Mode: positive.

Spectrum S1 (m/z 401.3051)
m/z 81.070 (50) C6H9+ / 91.910 (33) / 95.086 (63) C7H11+ / 109.101 (46) C8H13+ / 149.096 (999) C10H13O+ / 153.091 (49) C9H13O2+ / 165.091 (152) C10H13O2+ / 175.112 (183) C12H15O+ / 189.128 (261) C13H17O+ / 200.202 (36) / 202.058 (34) / 203.144 (126) C14H19O+ / 257.226 (44) C19H29+ / 311.296 (236) / 312.297 (56) / 323.764 (36) / 344.324 (36) / 401.303 (51) C26H41O3+ (precursor)
-> Ion C26H41O3+, likely [M+H]+ of C26H40O3; structure open. Elutes at 7.7 min.

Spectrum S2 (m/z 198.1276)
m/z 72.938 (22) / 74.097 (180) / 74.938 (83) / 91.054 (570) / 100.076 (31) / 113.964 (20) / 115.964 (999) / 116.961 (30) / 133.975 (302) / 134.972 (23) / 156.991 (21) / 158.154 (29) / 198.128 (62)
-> Ion formula C14H16N+; adduct and structure open. Some main peaks are unassigned, so the spectrum may be mixed. Elutes at 7.7 min.

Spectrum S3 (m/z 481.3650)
m/z 90.977 (21) / 155.920 (22) / 273.184 (40) C18H25O2+ / 329.245 (167) C20H34NaO2+ / 337.815 (21) / 481.366 (999) C30H50NaO3+ (precursor)
-> Tentative composition C30H50NaO3+. This scan alone may not settle the call. Elutes at 7.9 min.

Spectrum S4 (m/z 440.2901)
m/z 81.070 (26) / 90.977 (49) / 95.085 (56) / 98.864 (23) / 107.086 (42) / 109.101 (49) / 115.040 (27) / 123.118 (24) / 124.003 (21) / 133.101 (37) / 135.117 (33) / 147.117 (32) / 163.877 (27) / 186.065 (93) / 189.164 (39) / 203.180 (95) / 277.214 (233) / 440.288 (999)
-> Fragments with one fitting formula: 147.117 C11H15+, 135.117 C10H15+, 133.101 C10H13+, 115.040 C5H7O3+, 109.101 C8H13+, 107.086 C8H11+, 95.085 C7H11+, 81.070 C6H9+. No confident formula. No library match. Elutes at 7.7 min.

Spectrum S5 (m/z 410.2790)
m/z 64.979 (22) / 80.948 (54) / 90.977 (41) / 96.099 (24) / 99.134 (26) / 179.900 (24) / 186.066 (53) C10H8N3O+ / 194.089 (28) / 247.203 (579) C15H25N3+• / 248.206 (31) / 410.280 (999) C25H36N3O2+ (precursor)
-> Tentative composition C25H36N3O2+. This scan alone may not settle the call. Elutes at 7.9 min.

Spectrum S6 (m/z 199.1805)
m/z 72.045 (40) / 74.097 (999) C4H12N+ / 83.086 (142) C6H11+ / 90.977 (898) / 91.054 (754) C7H7+ / 92.057 (38) / 100.076 (270) C5H10NO+ (C6H13N lost) / 104.868 (36) / 115.965 (150) / 117.960 (499) / 134.973 (51) / 135.971 (193) / 158.155 (290) C9H20NO+ (C2H3N lost) / 158.987 (44) / 199.180 (321) C11H23N2O+ (precursor)
-> Tentative composition C11H23N2O+. Likely class: Organic carbonic acids and derivatives. Elutes at 8.2 min.
Possible structures for C11H22N2O [M+H]+ (probability): 3-cyclohexyl-1,1-diethylurea, CCN(CC)C(=O)NC1CCCCC1, p=49% | something else, p=51%

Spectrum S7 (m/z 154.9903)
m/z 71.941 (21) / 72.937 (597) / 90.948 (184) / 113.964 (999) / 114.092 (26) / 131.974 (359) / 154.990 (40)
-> Reads as inorganic or metal-containing ion. Elutes at 8.0 min.

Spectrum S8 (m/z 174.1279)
m/z 91.914 (75) / 131.087 (133) C10H11+ (C2H5N lost) / 132.081 (238) C9H10N+ (C3H6 lost) / 138.901 (58) / 151.940 (66) / 174.127 (999) C12H16N+ (precursor)
-> Ion C12H16N+, likely [M+H]+ of C12H15N; structure open. Elutes at 8.1 min.
Possible structures for C12H15N [M+H]+ (probability): MPTP, CN1CC=C(c2ccccc2)CC1, p=34% | something else, p=66%

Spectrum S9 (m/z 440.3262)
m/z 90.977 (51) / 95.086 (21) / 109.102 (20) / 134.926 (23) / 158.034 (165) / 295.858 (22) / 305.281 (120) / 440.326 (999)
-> Fragments with one fitting formula: 109.102 C8H13+, 95.086 C7H11+. No confident formula. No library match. Elutes at 8.2 min.

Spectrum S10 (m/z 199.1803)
m/z 74.097 (999) C4H12N+ / 76.933 (41) / 90.977 (671) / 91.054 (591) C7H7+ / 92.058 (61) / 100.076 (301) C5H10NO+ (C6H13N lost) / 115.964 (76) / 117.960 (606) / 118.042 (32) / 121.002 (31) / 134.972 (41) / 135.970 (186) / 158.154 (265) C9H20NO+ (C2H3N lost) / 199.180 (278) C11H23N2O+ (precursor)
-> Tentative composition C11H23N2O+. Likely class: Organic carbonic acids and derivatives. Elutes at 7.7 min.
Possible structures for C11H22N2O [M+H]+ (probability): 3-cyclohexyl-1,1-diethylurea, CCN(CC)C(=O)NC1CCCCC1, p=49% | something else, p=51%

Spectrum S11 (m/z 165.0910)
m/z 67.055 (65) C5H7+ (C5H6O2 lost) / 81.070 (10) / 83.049 (8) / 83.061 (20) / 100.024 (9) / 107.061 (40) / 109.101 (125) C8H13+ (C2O2 lost) / 115.964 (36) / 119.086 (69) C9H11+ (CH2O2 lost) / 122.073 (36) C8H10O+• / 124.087 (28) / 137.096 (323) C9H13O+ (CO lost) / 138.100 (11) / 142.967 (122) / 148.087 (41) / 165.091 (999) C10H13O2+ (precursor)
-> Ion C10H13O2+, likely [M+H]+ of C10H12O2; structure open. Elutes at 7.7 min.
Possible structures for C10H12O2 [M+H]+ (probability): Duroquinone, CC1=C(C)C(=O)C(C)=C(C)C1=O, p=61% | CC1=C2CCC(C)C=C2OC1=O, p=4% | something else, p=35%

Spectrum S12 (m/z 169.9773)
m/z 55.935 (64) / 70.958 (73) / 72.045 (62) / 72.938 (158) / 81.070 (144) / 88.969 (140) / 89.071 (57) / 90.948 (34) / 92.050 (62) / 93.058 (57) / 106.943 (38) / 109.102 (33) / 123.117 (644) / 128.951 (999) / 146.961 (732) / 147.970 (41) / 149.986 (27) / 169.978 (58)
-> Reads as inorganic or metal-containing ion. Elutes at 7.9 min.

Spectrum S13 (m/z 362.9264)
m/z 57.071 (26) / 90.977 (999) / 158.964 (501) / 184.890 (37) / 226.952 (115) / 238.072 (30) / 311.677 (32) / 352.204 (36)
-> Likely salt cluster ion: C5H5O10Na6+. Elutes at 8.3 min.

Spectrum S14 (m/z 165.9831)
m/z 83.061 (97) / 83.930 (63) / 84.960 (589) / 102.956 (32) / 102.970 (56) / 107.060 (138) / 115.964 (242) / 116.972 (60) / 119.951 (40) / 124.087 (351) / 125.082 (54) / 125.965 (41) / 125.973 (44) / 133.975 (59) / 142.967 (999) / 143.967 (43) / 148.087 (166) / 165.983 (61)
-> Reads as inorganic or metal-containing ion. Elutes at 7.8 min.

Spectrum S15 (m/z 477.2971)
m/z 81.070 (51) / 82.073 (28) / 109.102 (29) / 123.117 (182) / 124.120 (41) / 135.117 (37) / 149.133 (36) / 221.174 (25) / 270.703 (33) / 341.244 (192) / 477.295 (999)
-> Fragments with one fitting formula: 149.133 C11H17+, 135.117 C10H15+, 123.117 C9H15+, 109.102 C8H13+, 81.070 C6H9+. Candidate ion formulas, none certain: C24H46O7P+ (score 0.37, explains 77%). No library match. Elutes at 8.0 min.

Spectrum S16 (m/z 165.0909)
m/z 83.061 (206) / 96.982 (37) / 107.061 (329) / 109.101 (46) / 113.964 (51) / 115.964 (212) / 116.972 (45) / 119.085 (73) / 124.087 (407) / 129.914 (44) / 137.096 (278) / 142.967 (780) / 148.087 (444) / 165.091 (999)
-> Ion C10H13O2+, likely [M+H]+ of C10H12O2; structure open. Elutes at 8.2 min.

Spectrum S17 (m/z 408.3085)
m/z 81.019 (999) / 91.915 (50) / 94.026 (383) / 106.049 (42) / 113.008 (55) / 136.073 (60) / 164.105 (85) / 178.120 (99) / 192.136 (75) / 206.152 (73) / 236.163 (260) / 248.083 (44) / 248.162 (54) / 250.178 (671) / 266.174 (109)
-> Candidate ion formulas, none certain: C22H43NNaO4+ (score 0.08, explains 89%). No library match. Elutes at 8.2 min.

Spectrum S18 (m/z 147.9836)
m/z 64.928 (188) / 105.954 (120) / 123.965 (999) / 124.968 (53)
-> Reads as inorganic or metal-containing ion. Elutes at 8.0 min.

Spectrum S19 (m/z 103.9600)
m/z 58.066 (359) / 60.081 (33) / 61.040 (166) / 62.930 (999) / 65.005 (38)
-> Reads as inorganic or metal-containing ion. This scan alone may not settle the call. Elutes at 8.1 min.

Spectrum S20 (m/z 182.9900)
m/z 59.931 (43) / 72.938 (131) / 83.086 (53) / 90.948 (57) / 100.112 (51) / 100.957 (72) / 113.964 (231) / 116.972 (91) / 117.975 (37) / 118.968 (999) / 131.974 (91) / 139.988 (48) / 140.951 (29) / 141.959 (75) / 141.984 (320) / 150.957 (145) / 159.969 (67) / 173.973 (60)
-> Reads as inorganic or metal-containing ion. Elutes at 7.6 min.

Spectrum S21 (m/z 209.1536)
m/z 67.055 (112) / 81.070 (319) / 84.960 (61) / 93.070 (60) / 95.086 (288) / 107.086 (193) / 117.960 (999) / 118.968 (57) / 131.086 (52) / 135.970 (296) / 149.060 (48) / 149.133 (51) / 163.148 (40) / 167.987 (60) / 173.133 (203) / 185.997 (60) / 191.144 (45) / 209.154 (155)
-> Tentative composition C13H21O2+. Some main peaks are unassigned, so the spectrum may be mixed. Elutes at 8.2 min.

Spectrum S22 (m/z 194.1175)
m/z 58.066 (179) C3H8N+ / 70.942 (20) / 71.952 (40) / 107.049 (20) / 111.968 (127) / 112.967 (99) / 129.979 (48) / 130.966 (14) / 130.977 (16) / 135.044 (621) C8H7O2+ (C3H9N lost) / 136.048 (20) / 148.978 (59) / 194.118 (999) C11H16NO2+ (precursor)
-> Ion C11H16NO2+, likely [M]+ of C11H16NO2; structure open. Elutes at 7.8 min.
Possible structures for C11H16NO2 [M]+ (probability): (4-carboxyphenyl)methyl-trimethylazanium, C[N+](C)(C)Cc1ccc(C(=O)O)cc1, p=53% | something else, p=47%

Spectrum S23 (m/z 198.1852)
m/z 55.055 (42) C4H7+ / 57.070 (45) C4H9+ / 69.070 (97) C5H9+ / 74.097 (306) C4H12N+ / 74.938 (120) / 81.070 (46) C6H9+ / 83.086 (234) C6H11+ / 91.054 (982) C7H7+ / 97.101 (135) C7H13+ / 100.076 (159) C5H10NO+ (C7H14 lost) / 114.092 (43) C6H12NO+ (C6H12 lost) / 115.964 (999) / 133.975 (355) / 156.991 (34) / 158.154 (108) C9H20NO+ (C3H4 lost) / 163.148 (131) C12H19+ (H2O + NH3 lost) / 181.159 (53) C12H21O+ (NH3 lost) / 198.185 (269) C12H24NO+ (precursor)
-> Ion formula C12H24NO+; adduct and structure open. Elutes at 8.2 min.

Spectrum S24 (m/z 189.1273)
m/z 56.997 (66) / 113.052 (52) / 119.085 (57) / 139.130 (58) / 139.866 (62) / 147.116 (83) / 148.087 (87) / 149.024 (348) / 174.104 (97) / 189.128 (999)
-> Tentative composition C13H17O+. This scan alone may not settle the call. Elutes at 7.8 min.

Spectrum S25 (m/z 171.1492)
m/z 55.055 (25) / 72.045 (640) C3H6NO+ (C6H13N lost) / 72.938 (98) / 83.086 (213) C6H11+ (C3H8N2O lost) / 89.071 (982) C3H9N2O+ (C6H10 lost) / 116.973 (34) / 122.155 (23) / 130.967 (49) / 147.970 (93) / 148.977 (161) / 171.149 (999) C9H19N2O+ (precursor)
-> Tentatively 3-Cyclohexyl-1,1-dimethylurea, CN(C)C(=O)NC1CCCCC1 (C9H18N2O, [M+H]+). Elutes at 8.2 min.
Possible structures for C9H18N2O [M+H]+ (probability): 3-Cyclohexyl-1,1-dimethylurea, CN(C)C(=O)NC1CCCCC1, p=59% | something else, p=41%

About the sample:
Organism: Rattus norvegicus
Mass spectrometer: Q Exactive
Preparation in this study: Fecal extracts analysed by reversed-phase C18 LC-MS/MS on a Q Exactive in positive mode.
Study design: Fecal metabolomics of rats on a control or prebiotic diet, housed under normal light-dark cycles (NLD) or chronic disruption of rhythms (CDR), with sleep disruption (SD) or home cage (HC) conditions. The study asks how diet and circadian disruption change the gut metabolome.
Setting: chronic disruption of rhythms
Treatment: prebiotic diet
Material: feces
Study: ONR Primary - Rat - fecal
Tags: ONR, Stool, metabolomics, sleep, GNPS
MassIVE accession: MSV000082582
